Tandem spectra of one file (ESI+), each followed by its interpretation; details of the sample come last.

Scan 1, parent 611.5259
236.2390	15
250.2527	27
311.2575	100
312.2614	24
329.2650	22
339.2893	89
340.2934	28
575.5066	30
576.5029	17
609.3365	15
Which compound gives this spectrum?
Tentative composition C37H71O6+. Eluted at 10.8 min.

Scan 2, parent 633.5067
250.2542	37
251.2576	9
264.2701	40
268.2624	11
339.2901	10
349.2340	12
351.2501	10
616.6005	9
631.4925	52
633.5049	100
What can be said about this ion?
Candidate ion formulas, none certain: C34H69N2O8+ (score 0.53, explains 63%). Under C34H69N2O8+: peaks explained: 351.2501 C16H35N2O6+, 349.2340 C16H33N2O6+, 339.2901 C21H39O3+, 264.2701 C18H34N+, 250.2542 C17H32N+. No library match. Eluted at 10.8 min.

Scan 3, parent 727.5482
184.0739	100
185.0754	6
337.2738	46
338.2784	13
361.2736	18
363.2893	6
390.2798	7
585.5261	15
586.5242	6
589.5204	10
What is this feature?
The ion is C41H77NO7P+. Likely class: Glycerophospholipids. The selected precursor is its M+1 isotope peak. Confidence 0.98. Eluted at 10.4 min.

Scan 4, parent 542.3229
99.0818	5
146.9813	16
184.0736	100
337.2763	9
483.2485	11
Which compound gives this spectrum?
Tentative composition C26H50NNaO7P+. Likely class: Glycerophospholipids. Confidence 0.87. Eluted at 13.2 min.
Fragment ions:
  146.9813 C2H5NaO4P+
  483.2485 C23H41NaO7P+

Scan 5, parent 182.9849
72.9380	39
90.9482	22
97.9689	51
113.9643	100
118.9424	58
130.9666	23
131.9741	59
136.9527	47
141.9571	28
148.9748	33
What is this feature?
Likely inorganic or metal-containing ion. Confidence 0.80. Eluted at 13.6 min.

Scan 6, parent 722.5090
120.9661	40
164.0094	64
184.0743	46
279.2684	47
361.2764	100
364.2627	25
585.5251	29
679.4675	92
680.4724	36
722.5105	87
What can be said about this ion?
Tentative composition C39H74NNaO7P+. Likely class: Glycerophospholipids. Confidence 0.89. Eluted at 10.3 min.
Fragment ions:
  164.0094 C2H8NNaO4P+
  279.2684 C19H35O+
  361.2764 C23H37O3+
  585.5251 C37H70NaO3+
  679.4675 C37H69NaO7P+
  722.5105 C39H74NNaO7P+ (precursor)

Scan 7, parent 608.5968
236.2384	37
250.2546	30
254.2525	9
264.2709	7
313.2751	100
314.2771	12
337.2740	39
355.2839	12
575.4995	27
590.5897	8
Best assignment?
Probably Cer 39:1;O2, C39H77NO3, as [M+H]+. Confidence 0.89. Eluted at 10.9 min.
Fragment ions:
  236.2384 C16H30N+
  250.2546 C17H32N+
  313.2751 C19H37O3+
  590.5897 C39H76NO2+

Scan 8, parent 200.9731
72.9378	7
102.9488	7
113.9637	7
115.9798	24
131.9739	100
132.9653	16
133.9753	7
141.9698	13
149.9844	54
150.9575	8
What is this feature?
Likely inorganic or metal-containing ion. Confidence 0.80. Eluted at 13.4 min.

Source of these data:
Source given for the study: food metagenome
Instrument: maXis
Sample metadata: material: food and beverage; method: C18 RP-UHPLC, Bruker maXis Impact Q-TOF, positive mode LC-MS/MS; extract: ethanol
Data set: Global Foodomics dataset 3500
Tags: food
Accession: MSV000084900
